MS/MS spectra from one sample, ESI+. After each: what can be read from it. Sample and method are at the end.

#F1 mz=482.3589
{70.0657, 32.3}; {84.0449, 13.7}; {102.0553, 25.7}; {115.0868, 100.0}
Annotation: Best ion formula, uncertain: C26H48N3O5+. Likely class: Carboxylic acids and derivatives. Estimated probability 0.81. RT 5.7 min.
Assigned peaks: m/z 115.0868 C5H11N2O+; m/z 102.0553 C4H8NO2+; m/z 84.0449 C4H6NO+; m/z 70.0657 C4H8N+

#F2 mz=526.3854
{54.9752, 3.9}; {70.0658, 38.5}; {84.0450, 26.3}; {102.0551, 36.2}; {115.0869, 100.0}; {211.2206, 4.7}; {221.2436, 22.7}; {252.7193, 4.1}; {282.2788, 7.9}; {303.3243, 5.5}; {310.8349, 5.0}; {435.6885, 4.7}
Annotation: Likely formula C28H51N3O6 ([M+H]+, ion C28H52N3O6+). Estimated probability 0.74. RT 5.8 min.
Assigned peaks: m/z 282.2788 C18H36NO+; m/z 115.0869 C5H11N2O+; m/z 102.0551 C4H8NO2+; m/z 84.0450 C4H6NO+; m/z 70.0658 C4H8N+

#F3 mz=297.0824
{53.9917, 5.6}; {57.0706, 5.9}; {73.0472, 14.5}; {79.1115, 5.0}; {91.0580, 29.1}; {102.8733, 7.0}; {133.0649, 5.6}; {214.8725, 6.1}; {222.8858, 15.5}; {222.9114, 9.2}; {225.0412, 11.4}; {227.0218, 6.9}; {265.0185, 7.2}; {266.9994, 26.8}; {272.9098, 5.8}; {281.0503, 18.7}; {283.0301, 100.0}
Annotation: Probably not a sample metabolite as such: iron adduct ion, FeC10H25O4S+. Estimated probability 0.68. RT 5.8 min.

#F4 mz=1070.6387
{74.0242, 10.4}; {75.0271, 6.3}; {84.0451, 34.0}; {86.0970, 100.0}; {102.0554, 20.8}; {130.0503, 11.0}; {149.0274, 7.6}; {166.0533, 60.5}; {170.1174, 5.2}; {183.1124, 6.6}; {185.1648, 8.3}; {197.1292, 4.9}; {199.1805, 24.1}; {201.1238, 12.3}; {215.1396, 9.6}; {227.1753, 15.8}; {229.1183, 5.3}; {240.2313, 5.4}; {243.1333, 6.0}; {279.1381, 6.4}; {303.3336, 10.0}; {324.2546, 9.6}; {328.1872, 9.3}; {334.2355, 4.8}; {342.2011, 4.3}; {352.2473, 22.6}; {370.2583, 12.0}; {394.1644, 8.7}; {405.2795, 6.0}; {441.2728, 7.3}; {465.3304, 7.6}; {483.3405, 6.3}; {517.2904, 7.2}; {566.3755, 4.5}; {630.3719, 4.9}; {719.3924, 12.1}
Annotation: Likely formula C52H91N7O14S ([M+H]+, ion C52H92N7O14S+). This scan alone may not settle the call. Estimated probability 0.71. RT 5.9 min.
Assigned peaks: m/z 342.2011 C20H28N3S+; m/z 334.2355 C16H28N7O+; m/z 328.1872 C15H26N3O5+; m/z 229.1183 C10H17N2O4+; m/z 227.1753 C12H23N2O2+; m/z 215.1396 C10H19N2O3+; m/z 201.1238 C9H17N2O3+; m/z 199.1805 C11H23N2O+; m/z 197.1292 C10H17N2O2+; m/z 185.1648 C10H21N2O+; m/z 183.1124 C9H15N2O2+; m/z 170.1174 C9H16NO2+; m/z 166.0533 C5H12NO3S+; m/z 149.0274 C5H9O3S+; m/z 130.0503 C5H8NO3+; m/z 102.0554 C4H8NO2+; m/z 86.0970 C5H12N+; m/z 84.0451 C4H6NO+; m/z 75.0271 C3H7S+; m/z 74.0242 C2H4NO2+

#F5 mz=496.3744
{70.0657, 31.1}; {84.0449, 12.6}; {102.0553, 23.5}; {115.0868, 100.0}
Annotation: Best ion formula, uncertain: C27H50N3O5+. Estimated probability 0.62. RT 5.9 min.
Assigned peaks: m/z 115.0868 C5H11N2O+; m/z 102.0553 C4H8NO2+; m/z 84.0449 C4H6NO+; m/z 70.0657 C4H8N+

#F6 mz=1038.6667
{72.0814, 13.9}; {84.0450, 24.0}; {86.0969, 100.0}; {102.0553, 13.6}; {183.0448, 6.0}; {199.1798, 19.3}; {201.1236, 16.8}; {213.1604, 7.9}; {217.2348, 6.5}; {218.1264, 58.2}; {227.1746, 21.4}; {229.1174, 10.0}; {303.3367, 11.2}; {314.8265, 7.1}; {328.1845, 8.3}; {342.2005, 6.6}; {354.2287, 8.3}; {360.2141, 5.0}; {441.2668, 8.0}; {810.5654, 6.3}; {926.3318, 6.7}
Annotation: Likely formula C52H91N7O14 ([M+H]+, ion C52H92N7O14+). Estimated probability 0.77. RT 5.9 min.
Chance of each structure for C52H91N7O14 [M+H]+: 0.07 CC(C)CC1NC(=O)C(CCC(=O)O)NC(=O)CC(CCCCCCCCCC(C)O)OC(=O)C(CC(C)C)NC(=O)C(CC(C)C)NC(=O)C(CC(=O)O)NC(=O)C(C(C)C)NC(=O)C(CC(C)C)NC1=O (in silico); 0.03 CCC(O)CCCCCCCCC1CC(=O)NC(CCC(=O)O)C(=O)NC(CC(C)C)C(=O)NC(CC(C)C)C(=O)NC(C(C)C)C(=O)NC(CC(=O)O)C(=O)NC(CC(C)C)C(=O)NC(CC(C)C)C(=O)O1 (in silico); 0.90 not listed
Assigned peaks: m/z 810.5654 C47H76N3O8+; m/z 213.1604 C11H21N2O2+; m/z 201.1236 C9H17N2O3+; m/z 183.0448 C12H7O2+; m/z 102.0553 C4H8NO2+; m/z 86.0969 C5H12N+; m/z 84.0450 C4H6NO+; m/z 72.0814 C4H10N+

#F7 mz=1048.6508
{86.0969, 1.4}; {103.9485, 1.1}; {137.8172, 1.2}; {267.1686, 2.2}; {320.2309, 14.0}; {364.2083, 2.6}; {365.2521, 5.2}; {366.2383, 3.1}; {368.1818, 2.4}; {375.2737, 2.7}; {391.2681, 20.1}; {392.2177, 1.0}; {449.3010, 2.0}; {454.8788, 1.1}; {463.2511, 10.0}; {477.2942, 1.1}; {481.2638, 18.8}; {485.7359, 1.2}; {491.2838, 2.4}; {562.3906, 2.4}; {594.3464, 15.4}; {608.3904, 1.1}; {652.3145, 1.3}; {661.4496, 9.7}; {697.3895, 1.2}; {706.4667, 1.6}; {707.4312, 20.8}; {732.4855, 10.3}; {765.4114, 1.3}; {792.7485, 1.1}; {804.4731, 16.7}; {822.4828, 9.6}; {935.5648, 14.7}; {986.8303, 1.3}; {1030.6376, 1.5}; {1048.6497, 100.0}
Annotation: Tentatively CC(C)CCCCCCCC(O)CC(=O)NC(CCC(=O)O)C(=O)NC(CC(C)C)C(=O)NC(CC(C)C)C(=O)NC(C(=O)NC(CC(=O)O)C(=O)NC(CC(C)C)C(=O)NC(CC(C)C)C(=O)O)C(C)C or a related isomer (C51H91N7O14, [M+Na]+). Estimated probability 0.54. RT 5.9 min.
Chance of each structure for C51H91N7O14 [M+Na]+: 0.54 CC(C)CCCCCCCC(O)CC(=O)NC(CCC(=O)O)C(=O)NC(CC(C)C)C(=O)NC(CC(C)C)C(=O)NC(C(=O)NC(CC(=O)O)C(=O)NC(CC(C)C)C(=O)NC(CC(C)C)C(=O)O)C(C)C; 0.46 not listed
Assigned peaks: m/z 1048.6497 precursor; m/z 320.2309 C16H31N3NaO2+; m/z 267.1686 C12H24N2NaO3+; m/z 86.0969 C5H12N+

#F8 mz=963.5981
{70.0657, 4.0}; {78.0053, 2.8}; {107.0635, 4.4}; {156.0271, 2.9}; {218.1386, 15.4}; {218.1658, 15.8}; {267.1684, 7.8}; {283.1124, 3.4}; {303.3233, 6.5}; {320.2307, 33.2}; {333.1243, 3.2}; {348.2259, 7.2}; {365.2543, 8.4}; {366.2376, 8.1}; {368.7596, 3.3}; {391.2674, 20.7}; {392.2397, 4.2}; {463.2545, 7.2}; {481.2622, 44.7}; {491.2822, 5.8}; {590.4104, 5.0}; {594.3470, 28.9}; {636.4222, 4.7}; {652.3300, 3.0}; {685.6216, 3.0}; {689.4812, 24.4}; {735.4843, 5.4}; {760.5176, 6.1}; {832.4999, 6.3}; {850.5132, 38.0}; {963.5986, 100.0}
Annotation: Likely formula C47H84N6O13 ([M+Na]+, ion C47H84N6NaO13+). Another ion of the same compound would help confirm this. Estimated probability 0.86. RT 5.9 min.
Assigned peaks: m/z 963.5986 precursor; m/z 590.4104 C26H57N5NaO8+; m/z 392.2397 C17H34N3O7+; m/z 391.2674 C16H35N6O5+; m/z 366.2376 C17H33N3NaO4+; m/z 333.1243 C20H17N2O3+; m/z 303.3233 C15H39N6+; m/z 267.1684 C12H24N2NaO3+; m/z 218.1658 C13H20N3+; m/z 156.0271 C4H7NNaO4+; m/z 70.0657 C4H8N+

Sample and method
Listed for the study as a whole: Botrytis cinerea, Bacillus subtilis
Acquired on: Q Exactive HF
Preparation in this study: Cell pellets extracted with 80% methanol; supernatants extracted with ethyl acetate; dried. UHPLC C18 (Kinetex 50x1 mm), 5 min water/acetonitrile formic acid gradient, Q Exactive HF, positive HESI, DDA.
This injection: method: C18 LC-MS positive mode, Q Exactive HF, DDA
Project: Botrytis-Bacillus - Interaction
Tags: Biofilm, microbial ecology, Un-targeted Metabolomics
